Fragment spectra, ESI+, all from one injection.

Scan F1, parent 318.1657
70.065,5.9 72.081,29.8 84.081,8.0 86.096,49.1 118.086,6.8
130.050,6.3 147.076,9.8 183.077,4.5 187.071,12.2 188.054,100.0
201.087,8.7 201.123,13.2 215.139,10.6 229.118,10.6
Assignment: Likely formula C13H23N3O6 ([M+H]+, ion C13H24N3O6+). (p = 0.73). RT 0.4 min.
Ranked candidates for C13H23N3O6 [M+H]+: 10% Ile-Asp-Ala, CCC(C)C(N)C(=O)NC(CC(=O)O)C(=O)NC(C)C(=O)O | 9% Leu-Asp-Ala, CC(C)CC(N)C(=O)NC(CC(=O)O)C(=O)NC(C)C(=O)O | 6% Ile-Gly-Glu, CCC(C)C(N)C(=O)NCC(=O)NC(CCC(=O)O)C(=O)O | 5% Ile-Glu-Gly, CCC(C)C(N)C(=O)NC(CCC(=O)O)C(=O)NCC(=O)O | 70% something else
Peak formulas, by exact mass: 229.118 C10H17N2O4+ (loss of C3H7NO2) | 215.139 C10H19N2O3+ | 201.123 C9H17N2O3+ | 201.087 C8H13N2O4+ | 188.054 C7H10NO5+ | 187.071 C7H11N2O4+ | 183.077 C8H11N2O3+ | 147.076 C5H11N2O3+ | 130.050 C5H8NO3+ | 118.086 C5H12NO2+ | 86.096 C5H12N+ | 84.081 C5H10N+ | 72.081 C4H10N+ | 70.065 C4H8N+

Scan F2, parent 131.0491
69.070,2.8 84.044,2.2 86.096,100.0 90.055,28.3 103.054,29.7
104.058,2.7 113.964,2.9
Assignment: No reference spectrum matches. No formula scored well. Precursor loses CO to 103.054. Small ions: 103.054 C8H7+. RT 0.5 min.

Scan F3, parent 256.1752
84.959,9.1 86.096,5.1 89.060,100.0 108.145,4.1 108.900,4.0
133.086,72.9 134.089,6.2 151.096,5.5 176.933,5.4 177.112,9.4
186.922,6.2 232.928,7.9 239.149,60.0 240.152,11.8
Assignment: [M+NH4]+ of C10H22O6, probably pentaethylene glycol, OCCOCCOCCOCCOCCO. Likely class: Organooxygen compounds. (p = 0.89). RT 1.0 min.
Ranked candidates for C10H22O6 [M+NH4]+: 89% pentaethylene glycol, OCCOCCOCCOCCOCCO | 11% something else
Peak formulas, by exact mass: 239.149 C10H23O6+ (loss of NH3) | 177.112 C8H17O4+ (*CCOCCOCCOCCO) | 151.096 C6H15O4+ (*OCCOCCOCCO) | 133.086 C6H13O3+ (*CCOCCOCCO) | 89.060 C4H9O2+ (*CCOCCO)

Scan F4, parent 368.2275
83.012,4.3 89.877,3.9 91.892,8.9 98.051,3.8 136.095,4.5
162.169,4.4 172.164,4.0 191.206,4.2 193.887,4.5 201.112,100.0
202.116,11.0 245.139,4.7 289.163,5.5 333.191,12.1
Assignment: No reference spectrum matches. Tentative formulas, best first: C16H34NO8+, score 0.52. Top candidate: [M+NH4]+ of C16H30O8. Under C16H34NO8+: fragments: 333.191 C16H29O7+, 289.163 C14H25O6+, 201.112 C10H17O4+, 83.012 C4H3O2+. Precursor loses H2O + NH3 to 333.191. RT 3.1 min.

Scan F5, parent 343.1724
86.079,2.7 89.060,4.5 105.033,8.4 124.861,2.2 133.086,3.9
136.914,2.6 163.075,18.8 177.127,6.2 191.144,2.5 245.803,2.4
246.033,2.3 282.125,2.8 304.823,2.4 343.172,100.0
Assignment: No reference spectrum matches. Tentative formulas, best first: C15H28NaO7+, score 0.30. Small ions: 133.086 C6H13O3+, 89.060 C4H9O2+. Possible markers: 133.086 (polyethylene glycol unit), 89.060 (polyethylene glycol unit). RT 3.3 min.

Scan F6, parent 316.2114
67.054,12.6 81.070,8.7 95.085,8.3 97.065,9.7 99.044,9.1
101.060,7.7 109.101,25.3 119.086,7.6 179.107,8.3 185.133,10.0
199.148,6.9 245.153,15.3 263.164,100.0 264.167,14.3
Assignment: Ion formula probably C16H30NO5+. (p = 0.86). RT 3.4 min.
Peak formulas, by exact mass: 263.164 C16H23O3+ (loss of 2 H2O + NH3) | 245.153 C16H21O2+ (loss of H9NO3) | 199.148 C15H19+ | 185.133 C14H17+ | 119.086 C9H11+ | 109.101 C8H13+ | 101.060 C5H9O2+ | 99.044 C5H7O2+ | 97.065 C6H9O+ | 95.085 C7H11+ | 81.070 C6H9+ | 67.054 C5H7+

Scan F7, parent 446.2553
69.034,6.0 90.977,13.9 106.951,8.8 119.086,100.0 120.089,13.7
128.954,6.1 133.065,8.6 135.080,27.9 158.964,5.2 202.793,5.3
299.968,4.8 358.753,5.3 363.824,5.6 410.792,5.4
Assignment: Ion formula probably C25H36NO6+. This scan alone may not settle the call. (p = 0.74). RT 4.8 min.
Ranked candidates for C25H32O6 [M+NH4]+: 8% Cc1ccc(C2OC(C(O)CO)C3OC(c4ccc(C)c(C)c4)OC(C)C3O2)cc1C | 6% Cc1ccc(C2OC3COC(c4ccc(C(C)C)cc4)OC3C(C(O)CO)O2)cc1C | 3% Cc1ccc(C2OCC3OC(c4ccc(C(C)C)cc4)OC(C(O)CO)C3O2)cc1C | 83% something else
Peak formulas, by exact mass: 135.080 C9H11O+ | 133.065 C9H9O+ | 119.086 C9H11+ | 69.034 C4H5O+

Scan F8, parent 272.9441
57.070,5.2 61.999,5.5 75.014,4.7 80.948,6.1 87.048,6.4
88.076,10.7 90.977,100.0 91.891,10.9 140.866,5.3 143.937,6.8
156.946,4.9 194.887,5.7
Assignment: Likely inorganic or metal-containing ion. (p = 0.80). RT 5.2 min.

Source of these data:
Sample origin: Mus sp.
MS platform: Q Exactive
Preparation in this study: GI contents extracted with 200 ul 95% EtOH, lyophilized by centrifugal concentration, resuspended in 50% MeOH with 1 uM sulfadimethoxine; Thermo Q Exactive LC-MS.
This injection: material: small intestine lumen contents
Study: Mice GI lumen contents
